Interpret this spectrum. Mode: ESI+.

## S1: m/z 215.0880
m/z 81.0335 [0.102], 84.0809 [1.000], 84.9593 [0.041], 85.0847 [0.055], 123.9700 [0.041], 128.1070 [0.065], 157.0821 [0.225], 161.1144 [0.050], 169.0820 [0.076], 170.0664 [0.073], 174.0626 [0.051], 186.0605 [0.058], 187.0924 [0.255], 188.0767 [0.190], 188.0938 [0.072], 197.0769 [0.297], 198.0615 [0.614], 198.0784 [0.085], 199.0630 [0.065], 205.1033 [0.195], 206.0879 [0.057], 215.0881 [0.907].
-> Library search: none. Formula: undetermined. Precursor loses NH3 to 198.0615, H2O to 197.0769, HCN to 188.0767, CO to 187.0924. Retention time: 381 s.

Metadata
Species: Homo sapiens
Acquired on: Q Exactive
This injection: aspergillus reads: absent; method: HILIC positive DDA Q Exactive; material: sputum; extract: methanol, then water/methanol 4:1; treatment: tobramycin; clinical group: cystic fibrosis
Dataset: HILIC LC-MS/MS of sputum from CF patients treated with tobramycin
